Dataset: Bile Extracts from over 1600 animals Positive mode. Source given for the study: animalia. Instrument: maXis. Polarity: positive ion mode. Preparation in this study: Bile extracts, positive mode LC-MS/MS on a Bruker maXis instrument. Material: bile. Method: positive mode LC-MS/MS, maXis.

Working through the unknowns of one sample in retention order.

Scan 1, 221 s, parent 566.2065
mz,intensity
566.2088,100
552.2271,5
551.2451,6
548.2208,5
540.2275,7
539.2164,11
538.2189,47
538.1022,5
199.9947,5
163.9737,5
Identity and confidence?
Unknown.

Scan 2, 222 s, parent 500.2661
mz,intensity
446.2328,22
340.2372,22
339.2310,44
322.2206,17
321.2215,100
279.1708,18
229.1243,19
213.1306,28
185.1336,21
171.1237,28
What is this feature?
Ion C25H42NO7S+, likely [M+H]+ of C25H41NO7S; structure open. Likely class: Steroids and steroid derivatives. Estimated probability 0.84.
Assigned peaks: 185.1336 C14H17+ | 213.1306 C12H21OS+ | 229.1243 C12H21O2S+ | 321.2215 C23H29O+ | 339.2310 C23H31O2+
Ranked candidates for C25H41NO7S [M+H]+: 0.21 CC(CC(=O)NCCS(=O)(=O)O)C1CCC2C3C(=O)CC4CC(O)CCC4(C)C3CC(O)C12C (in silico) | 0.79 none of these

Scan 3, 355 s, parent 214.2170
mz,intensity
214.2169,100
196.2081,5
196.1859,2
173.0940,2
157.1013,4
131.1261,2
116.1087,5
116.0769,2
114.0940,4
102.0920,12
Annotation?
Best ion formula, uncertain: C13H28NO+.

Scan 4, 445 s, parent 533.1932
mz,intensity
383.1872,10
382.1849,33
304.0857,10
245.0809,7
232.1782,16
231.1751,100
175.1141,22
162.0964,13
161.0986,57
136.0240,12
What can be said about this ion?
No confident match or formula.

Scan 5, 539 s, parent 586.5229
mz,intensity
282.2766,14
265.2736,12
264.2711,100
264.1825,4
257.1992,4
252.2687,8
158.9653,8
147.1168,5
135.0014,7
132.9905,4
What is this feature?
Best ion formula, uncertain: C38H68NO3+. This scan alone may not settle the call.
